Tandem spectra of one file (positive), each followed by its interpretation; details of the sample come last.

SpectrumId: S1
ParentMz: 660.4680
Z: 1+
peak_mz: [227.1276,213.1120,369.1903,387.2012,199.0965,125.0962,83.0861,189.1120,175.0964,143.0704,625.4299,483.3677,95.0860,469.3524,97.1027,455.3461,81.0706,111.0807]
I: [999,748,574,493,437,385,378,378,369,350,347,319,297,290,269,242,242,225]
annotation: ["C12H19O4+","C11H17O4+",null,"C19H31O8+","C10H15O4+",null,"C6H11+","C9H17O4+","C8H15O4+","C7H11O3+","C35H61O9+","C28H51O6+","C7H11+","C27H49O6+",null,null,"C6H9+","C7H11O+"]
Call: Ion formula probably C35H66NO10+. Observed at 5.9 min.

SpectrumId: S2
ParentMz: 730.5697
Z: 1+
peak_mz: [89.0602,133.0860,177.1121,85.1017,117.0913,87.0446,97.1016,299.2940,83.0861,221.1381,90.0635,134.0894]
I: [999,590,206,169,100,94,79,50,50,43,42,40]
annotation: ["C4H9O2+","C6H13O3+","C8H17O4+","C6H13+","C6H13O2+","C4H7O2+","C7H13+","C19H39O2+","C6H11+","C10H21O5+",null,null]
Call: Tentatively CCCCCCCCCCCCCCCOCCOCCOCCOCCOCCOCCOCCOCCOCCOCCOCCO or a related isomer (C37H76O12, [M+NH4]+). Observed at 5.9 min.
Ranked candidates for C37H76O12 [M+NH4]+: CCCCCCCCCCCCCCCOCCOCCOCCOCCOCCOCCOCCOCCOCCOCCOCCO (41%) | something else (59%)

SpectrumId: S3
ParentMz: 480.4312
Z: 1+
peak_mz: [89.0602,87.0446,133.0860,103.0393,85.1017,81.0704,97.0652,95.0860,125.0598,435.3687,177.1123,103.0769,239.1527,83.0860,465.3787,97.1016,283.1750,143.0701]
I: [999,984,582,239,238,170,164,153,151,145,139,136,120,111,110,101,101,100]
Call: Fragments with one fitting formula: 133.0860 C6H13O3+, 125.0598 C7H9O2+, 103.0393 C4H7O3+, 97.1016 C7H13+, 97.0652 C6H9O+, 95.0860 C7H11+, 89.0602 C4H9O2+, 87.0446 C4H7O2+, 85.1017 C6H13+, 83.0860 C6H11+, 81.0704 C6H9+. Often a marker: 133.0860 (polyethylene glycol unit), 89.0602 (polyethylene glycol unit); isomers are possible. Observed at 5.8 min.

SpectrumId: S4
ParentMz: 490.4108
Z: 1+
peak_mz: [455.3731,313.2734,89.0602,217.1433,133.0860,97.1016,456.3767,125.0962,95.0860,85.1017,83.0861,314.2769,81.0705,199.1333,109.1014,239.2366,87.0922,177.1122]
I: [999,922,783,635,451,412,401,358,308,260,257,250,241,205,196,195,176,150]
annotation: ["C27H51O5+","C19H37O3+",null,"C11H21O4+",null,"C7H13+",null,null,"C7H11+","C6H13+","C6H11+",null,"C6H9+","C11H19O3+","C8H13+","C16H31O+",null,null]
Call: Ion formula probably C27H56NO6+. This ion alone may not settle the call. Observed at 5.9 min.

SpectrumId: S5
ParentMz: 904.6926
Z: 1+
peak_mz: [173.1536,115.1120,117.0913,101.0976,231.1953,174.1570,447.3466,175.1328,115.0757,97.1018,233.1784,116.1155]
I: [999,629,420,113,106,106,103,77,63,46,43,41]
annotation: ["C10H21O2+","C7H15O+","C6H13O2+",null,"C13H27O3+",null,"C28H47O4+","C9H19O3+","C6H11O2+","C7H13+",null,null]
Call: Ion formula probably C46H98NO15+. Observed at 5.9 min.
Ranked candidates for C46H94O15 [M+NH4]+: CCCCOCC(C)OCC(C)OCC(C)OCC(C)OCC(C)OCC(C)OCC(C)OCC(C)OCC(C)OCC(C)OCC(C)OCC(C)OCC(C)OCC(C)O (43%) | CCCCOC(C)COC(C)COC(C)COC(C)COC(C)COC(C)COC(C)COC(C)COC(C)COC(C)COC(C)COC(C)COC(C)COC(C)CO (9%) | something else (48%)

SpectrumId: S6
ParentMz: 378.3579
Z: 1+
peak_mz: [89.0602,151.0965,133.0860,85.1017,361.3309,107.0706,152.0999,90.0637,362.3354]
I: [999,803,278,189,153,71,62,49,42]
annotation: [null,"C6H15O4+",null,"C6H13+","C21H45O4+","C4H11O3+",null,null,null]
Call: Tentatively 2-[2-(2-pentadecoxyethoxy)ethoxy]ethanol, CCCCCCCCCCCCCCCOCCOCCOCCO or a related isomer (C21H44O4, [M+NH4]+). Class: Organooxygen compounds. Observed at 5.9 min.
Ranked candidates for C21H44O4 [M+NH4]+: 2-[2-(2-pentadecoxyethoxy)ethoxy]ethanol, CCCCCCCCCCCCCCCOCCOCCOCCO (66%) | something else (34%)

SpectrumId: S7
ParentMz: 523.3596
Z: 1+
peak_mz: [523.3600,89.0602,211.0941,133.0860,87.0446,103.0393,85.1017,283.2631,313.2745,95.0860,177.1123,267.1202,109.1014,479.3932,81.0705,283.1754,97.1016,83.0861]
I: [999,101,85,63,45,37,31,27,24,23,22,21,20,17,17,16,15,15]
annotation: ["C28H52NaO7+ precursor",null,"C9H16NaO4+",null,"C4H7O2+","C4H7O3+","C6H13+","C18H35O2+","C19H37O3+","C7H11+",null,"C12H20NaO5+","C8H13+",null,"C6H9+","C12H27O7+","C7H13+","C6H11+"]
Call: Ion formula probably C28H52NaO7+. Observed at 5.9 min.

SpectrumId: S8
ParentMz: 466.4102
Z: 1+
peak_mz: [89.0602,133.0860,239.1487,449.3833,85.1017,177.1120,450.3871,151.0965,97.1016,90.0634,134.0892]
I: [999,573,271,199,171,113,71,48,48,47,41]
annotation: [null,null,"C10H23O6+","C25H53O6+","C6H13+",null,null,"C6H15O4+","C7H13+",null,null]
Call: Tentatively CCCCCCCCCCCCCCCOCCOCCOCCOCCOCCO or a related isomer (C25H52O6, [M+NH4]+). Observed at 5.9 min.
Ranked candidates for C25H52O6 [M+NH4]+: CCCCCCCCCCCCCCCOCCOCCOCCOCCOCCO (54%) | something else (46%)

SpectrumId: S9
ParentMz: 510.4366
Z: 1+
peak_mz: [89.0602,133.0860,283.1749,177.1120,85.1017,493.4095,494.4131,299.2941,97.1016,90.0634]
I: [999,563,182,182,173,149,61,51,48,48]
annotation: [null,null,"C12H27O7+",null,"C6H13+","C27H57O7+",null,null,"C7H13+",null]
Call: Tentatively CCCCCCCCCCCCCCCOCCOCCOCCOCCOCCOCCO or a related isomer (C27H56O7, [M+NH4]+). Observed at 5.9 min.
Ranked candidates for C27H56O7 [M+NH4]+: CCCCCCCCCCCCCCCOCCOCCOCCOCCOCCOCCO (51%) | something else (49%)

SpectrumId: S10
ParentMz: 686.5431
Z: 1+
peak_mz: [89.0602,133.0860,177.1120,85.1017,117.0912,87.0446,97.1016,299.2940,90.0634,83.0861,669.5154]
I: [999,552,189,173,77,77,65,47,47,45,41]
annotation: ["C4H9O2+","C6H13O3+","C8H17O4+","C6H13+","C6H13O2+","C4H7O2+","C7H13+","C19H39O2+",null,"C6H11+","C35H73O11+"]
Call: Tentatively CCCCCCCCCCCCCCCOCCOCCOCCOCCOCCOCCOCCOCCOCCOCCO or a related isomer (C35H72O11, [M+NH4]+). Observed at 5.9 min.
Ranked candidates for C35H72O11 [M+NH4]+: CCCCCCCCCCCCCCCOCCOCCOCCOCCOCCOCCOCCOCCOCCOCCO (62%) | something else (38%)

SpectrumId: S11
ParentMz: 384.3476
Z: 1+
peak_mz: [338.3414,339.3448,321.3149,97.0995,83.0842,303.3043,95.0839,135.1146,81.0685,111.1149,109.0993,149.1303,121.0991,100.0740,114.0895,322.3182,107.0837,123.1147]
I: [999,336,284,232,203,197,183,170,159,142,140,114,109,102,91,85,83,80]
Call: The ion is C23H46NO3+. A better scan would help confirm this. Observed at 5.9 min.

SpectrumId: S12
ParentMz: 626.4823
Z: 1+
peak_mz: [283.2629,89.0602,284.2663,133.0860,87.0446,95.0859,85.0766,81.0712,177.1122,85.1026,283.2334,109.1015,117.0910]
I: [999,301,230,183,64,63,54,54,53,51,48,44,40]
annotation: ["C18H35O2+","C4H9O2+",null,"C6H13O3+","C4H7O2+","C7H11+",null,null,"C8H17O4+",null,null,"C8H13+","C6H13O2+"]
Call: Ion formula probably C32H68NO10+. Observed at 5.8 min.
Ranked candidates for C32H64O10 [M+NH4]+: CCCCCCCCCCCCCCCC(=O)OCCOCCOCCOCCOCCOCCOCCOCCO (49%) | something else (51%)

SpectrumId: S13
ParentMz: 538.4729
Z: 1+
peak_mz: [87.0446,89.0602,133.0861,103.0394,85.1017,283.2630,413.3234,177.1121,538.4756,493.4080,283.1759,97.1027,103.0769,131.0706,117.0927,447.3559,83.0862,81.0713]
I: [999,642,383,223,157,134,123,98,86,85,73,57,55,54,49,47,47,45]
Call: Fragments with one fitting formula: 133.0861 C6H13O3+, 131.0706 C6H11O3+, 103.0394 C4H7O3+, 89.0602 C4H9O2+, 87.0446 C4H7O2+, 85.1017 C6H13+. Often a marker: 133.0861 (polyethylene glycol unit), 89.0602 (polyethylene glycol unit); isomers are possible. Observed at 5.9 min.

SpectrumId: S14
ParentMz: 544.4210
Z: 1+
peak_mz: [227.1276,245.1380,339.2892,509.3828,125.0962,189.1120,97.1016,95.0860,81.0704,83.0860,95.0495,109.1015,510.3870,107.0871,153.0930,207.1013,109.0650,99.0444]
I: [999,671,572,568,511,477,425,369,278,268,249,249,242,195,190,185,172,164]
annotation: ["C12H19O4+","C12H21O5+","C21H39O3+","C30H53O6+",null,"C9H17O4+","C7H13+","C7H11+","C6H9+","C6H11+","C6H7O+","C8H13+",null,null,null,"C12H15O3+","C7H9O+","C5H7O2+"]
Call: Ion formula probably C30H58NO7+. Observed at 5.9 min.

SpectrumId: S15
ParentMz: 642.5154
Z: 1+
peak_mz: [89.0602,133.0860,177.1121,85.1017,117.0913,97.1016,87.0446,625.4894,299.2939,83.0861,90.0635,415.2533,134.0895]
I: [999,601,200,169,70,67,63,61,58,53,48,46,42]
annotation: ["C4H9O2+","C6H13O3+","C8H17O4+","C6H13+","C6H13O2+","C7H13+","C4H7O2+","C33H69O10+","C19H39O2+","C6H11+",null,"C18H39O10+",null]
Call: Tentatively CCCCCCCCCCCCCCCOCCOCCOCCOCCOCCOCCOCCOCCOCCO or a related isomer (C33H68O10, [M+NH4]+). Observed at 5.9 min.
Ranked candidates for C33H68O10 [M+NH4]+: CCCCCCCCCCCCCCCOCCOCCOCCOCCOCCOCCOCCOCCOCCO (52%) | something else (48%)

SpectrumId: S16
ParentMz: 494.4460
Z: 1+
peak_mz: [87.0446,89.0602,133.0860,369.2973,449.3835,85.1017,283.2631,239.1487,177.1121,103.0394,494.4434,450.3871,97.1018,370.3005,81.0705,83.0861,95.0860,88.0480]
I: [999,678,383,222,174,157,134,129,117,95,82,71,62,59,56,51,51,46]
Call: Fragments with one fitting formula: 133.0860 C6H13O3+, 103.0394 C4H7O3+, 97.1018 C7H13+, 95.0860 C7H11+, 89.0602 C4H9O2+, 87.0446 C4H7O2+, 85.1017 C6H13+, 83.0861 C6H11+, 81.0705 C6H9+. Often a marker: 133.0860 (polyethylene glycol unit), 89.0602 (polyethylene glycol unit); isomers are possible. Observed at 5.9 min.

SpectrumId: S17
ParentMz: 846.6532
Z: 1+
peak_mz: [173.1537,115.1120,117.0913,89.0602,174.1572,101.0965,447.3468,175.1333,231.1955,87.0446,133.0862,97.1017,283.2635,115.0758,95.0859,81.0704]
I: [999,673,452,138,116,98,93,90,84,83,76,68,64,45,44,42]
annotation: ["C10H21O2+","C7H15O+","C6H13O2+","C4H9O2+",null,"C6H13O+","C28H47O4+","C9H19O3+","C13H27O3+","C4H7O2+","C6H13O3+","C7H13+","C18H35O2+","C6H11O2+","C7H11+","C6H9+"]
Call: C43H92NO14+; most likely C43H88O14 as [M+NH4]+. No structure assigned. Observed at 5.8 min.
Ranked candidates for C43H88O14 [M+NH4]+: CCCCOCC(C)OCC(C)OCC(C)OCC(C)OCC(C)OCC(C)OCC(C)OCC(C)OCC(C)OCC(C)OCC(C)OCC(C)OCC(C)O (in silico) (17%) | CCCCOC(C)COC(C)COC(C)COC(C)COC(C)COC(C)COC(C)COC(C)COC(C)COC(C)COC(C)COC(C)COC(C)CO (9%) | something else (74%)

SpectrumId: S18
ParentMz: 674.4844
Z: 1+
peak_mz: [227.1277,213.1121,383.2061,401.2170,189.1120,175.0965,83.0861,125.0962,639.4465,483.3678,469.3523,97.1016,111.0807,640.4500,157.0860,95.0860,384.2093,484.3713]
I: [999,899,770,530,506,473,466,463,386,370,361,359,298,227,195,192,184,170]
annotation: ["C12H19O4+","C11H17O4+",null,"C20H33O8+","C9H17O4+","C8H15O4+","C6H11+",null,"C36H63O9+","C28H51O6+","C27H49O6+","C7H13+","C7H11O+",null,"C8H13O3+","C7H11+",null,null]
Call: Ion formula probably C36H68NO10+. Observed at 5.9 min.

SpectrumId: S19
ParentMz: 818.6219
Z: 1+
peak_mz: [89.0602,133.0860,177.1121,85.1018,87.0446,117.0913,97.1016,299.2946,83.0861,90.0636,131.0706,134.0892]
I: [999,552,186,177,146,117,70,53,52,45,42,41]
annotation: ["C4H9O2+","C6H13O3+","C8H17O4+","C6H13+","C4H7O2+","C6H13O2+","C7H13+","C19H39O2+","C6H11+",null,"C6H11O3+",null]
Call: C41H88NO14+; most likely C41H84O14 as [M+NH4]+. No structure assigned. Observed at 5.8 min.
Ranked candidates for C41H84O14 [M+NH4]+: CCCCCCCCCCCCCCCOCCOCCOCCOCCOCCOCCOCCOCCOCCOCCOCCOCCOCCO (50%) | something else (50%)

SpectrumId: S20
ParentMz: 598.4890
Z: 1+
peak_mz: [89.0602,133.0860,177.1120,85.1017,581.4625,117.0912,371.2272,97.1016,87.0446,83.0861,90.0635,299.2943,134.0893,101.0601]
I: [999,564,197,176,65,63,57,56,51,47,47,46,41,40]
annotation: [null,null,null,"C6H13+","C31H65O9+","C6H13O2+","C16H35O9+","C7H13+","C4H7O2+","C6H11+",null,"C19H39O2+",null,"C5H9O2+"]
Call: Tentatively CCCCCCCCCCCCCCCOCCOCCOCCOCCOCCOCCOCCOCCO or a related isomer (C31H64O9, [M+NH4]+). Observed at 5.9 min.
Ranked candidates for C31H64O9 [M+NH4]+: CCCCCCCCCCCCCCCOCCOCCOCCOCCOCCOCCOCCOCCO (68%) | something else (32%)

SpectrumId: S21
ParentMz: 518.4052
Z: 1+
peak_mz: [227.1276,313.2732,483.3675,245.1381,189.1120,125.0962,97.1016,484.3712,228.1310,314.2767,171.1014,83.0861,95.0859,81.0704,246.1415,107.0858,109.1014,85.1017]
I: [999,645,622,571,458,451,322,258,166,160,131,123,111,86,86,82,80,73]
annotation: ["C12H19O4+","C19H37O3+","C28H51O6+","C12H21O5+","C9H17O4+",null,"C7H13+",null,null,null,"C9H15O3+","C6H11+","C7H11+","C6H9+",null,"C8H11+","C8H13+","C6H13+"]
Call: Ion formula probably C28H56NO7+. Observed at 5.8 min.

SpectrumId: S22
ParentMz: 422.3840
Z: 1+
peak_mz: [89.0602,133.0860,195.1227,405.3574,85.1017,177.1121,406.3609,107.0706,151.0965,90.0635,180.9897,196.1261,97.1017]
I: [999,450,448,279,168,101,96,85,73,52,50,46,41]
annotation: [null,null,"C8H19O5+","C23H49O5+","C6H13+",null,null,"C4H11O3+","C6H15O4+",null,null,null,"C7H13+"]
Call: Tentatively 2-[2-[2-(2-pentadecoxyethoxy)ethoxy]ethoxy]ethanol, CCCCCCCCCCCCCCCOCCOCCOCCOCCO or a related isomer (C23H48O5, [M+NH4]+). Class: Organooxygen compounds. Observed at 5.9 min.
Ranked candidates for C23H48O5 [M+NH4]+: 2-[2-[2-(2-pentadecoxyethoxy)ethoxy]ethoxy]ethanol, CCCCCCCCCCCCCCCOCCOCCOCCOCCO (53%) | something else (47%)

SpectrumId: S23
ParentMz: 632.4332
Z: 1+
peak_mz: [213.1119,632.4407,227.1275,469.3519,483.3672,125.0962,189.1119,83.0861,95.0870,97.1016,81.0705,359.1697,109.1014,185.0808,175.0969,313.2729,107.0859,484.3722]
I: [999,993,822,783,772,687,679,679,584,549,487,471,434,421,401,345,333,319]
annotation: ["C11H17O4+","C33H62NO10+ precursor","C12H19O4+","C27H49O6+","C28H51O6+",null,"C9H17O4+","C6H11+",null,"C7H13+","C6H9+","C17H27O8+","C8H13+","C9H13O4+","C8H15O4+",null,"C8H11+",null]
Call: Ion formula probably C33H62NO10+. Observed at 5.8 min.

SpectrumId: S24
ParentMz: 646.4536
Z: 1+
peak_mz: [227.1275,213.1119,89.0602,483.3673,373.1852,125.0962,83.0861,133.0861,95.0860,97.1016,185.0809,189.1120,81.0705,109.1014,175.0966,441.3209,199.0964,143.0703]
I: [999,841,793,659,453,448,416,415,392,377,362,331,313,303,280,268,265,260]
annotation: ["C12H19O4+","C11H17O4+",null,"C28H51O6+","C18H29O8+",null,"C6H11+",null,"C7H11+","C7H13+","C9H13O4+","C9H17O4+","C6H9+","C8H13+","C8H15O4+","C25H45O6+","C10H15O4+","C7H11O3+"]
Call: Ion formula probably C34H64NO10+. Observed at 5.8 min.

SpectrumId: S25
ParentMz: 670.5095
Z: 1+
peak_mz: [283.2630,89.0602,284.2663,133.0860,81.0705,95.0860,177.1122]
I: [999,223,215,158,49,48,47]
annotation: ["C18H35O2+","C4H9O2+",null,"C6H13O3+","C6H9+","C7H11+","C8H17O4+"]
Call: Tentatively CCCCCCCCCCCCCCCC(=O)OCCOCCOCCOCCOCCOCCOCCOCCOCCO or a related isomer (C34H68O11, [M+NH4]+). Observed at 5.8 min.
Ranked candidates for C34H68O11 [M+NH4]+: CCCCCCCCCCCCCCCC(=O)OCCOCCOCCOCCOCCOCCOCCOCCOCCO (38%) | something else (62%)

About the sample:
Listed for the study as a whole: Homo sapiens, environmental samples
Mass spectrometer: Orbitrap (Q-Exactive)
Preparation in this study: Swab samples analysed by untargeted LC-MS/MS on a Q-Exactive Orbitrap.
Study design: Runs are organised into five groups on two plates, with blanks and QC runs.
Material: swab
